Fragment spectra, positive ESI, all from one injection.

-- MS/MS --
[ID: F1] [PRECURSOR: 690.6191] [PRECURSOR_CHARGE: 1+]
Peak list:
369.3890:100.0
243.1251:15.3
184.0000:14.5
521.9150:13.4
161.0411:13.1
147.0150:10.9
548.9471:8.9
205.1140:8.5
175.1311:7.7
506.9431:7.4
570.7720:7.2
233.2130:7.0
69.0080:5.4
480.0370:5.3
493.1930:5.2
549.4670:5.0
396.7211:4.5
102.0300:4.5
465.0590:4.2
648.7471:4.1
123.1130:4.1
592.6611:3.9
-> Ion formula probably C47H80NO2+. A better scan would help confirm this. Much of the strong signal is not assigned to this ion. RT 49.7 min.

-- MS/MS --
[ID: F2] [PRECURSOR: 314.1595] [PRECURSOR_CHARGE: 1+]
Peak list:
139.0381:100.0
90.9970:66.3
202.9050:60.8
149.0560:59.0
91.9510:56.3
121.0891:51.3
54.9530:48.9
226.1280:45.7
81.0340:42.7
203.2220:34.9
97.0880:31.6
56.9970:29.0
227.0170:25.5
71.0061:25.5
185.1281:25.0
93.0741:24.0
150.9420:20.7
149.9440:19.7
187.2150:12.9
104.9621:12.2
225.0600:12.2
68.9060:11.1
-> Ion formula probably C15H24NO6+. Much of the strong signal is not assigned to this ion. RT 49.7 min.

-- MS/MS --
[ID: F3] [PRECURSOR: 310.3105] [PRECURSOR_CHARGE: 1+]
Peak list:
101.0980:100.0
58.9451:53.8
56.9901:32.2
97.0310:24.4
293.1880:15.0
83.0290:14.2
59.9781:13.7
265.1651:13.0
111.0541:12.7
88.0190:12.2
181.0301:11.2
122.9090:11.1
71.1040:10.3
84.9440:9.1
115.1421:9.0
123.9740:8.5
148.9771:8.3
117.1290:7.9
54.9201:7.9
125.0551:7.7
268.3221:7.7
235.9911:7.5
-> Ion formula probably C20H40NO+. Much of the strong signal is not assigned to this ion. RT 49.7 min.

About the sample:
Species: Homo sapiens
Mass spectrometer: Orbitrap Eclipse
Sample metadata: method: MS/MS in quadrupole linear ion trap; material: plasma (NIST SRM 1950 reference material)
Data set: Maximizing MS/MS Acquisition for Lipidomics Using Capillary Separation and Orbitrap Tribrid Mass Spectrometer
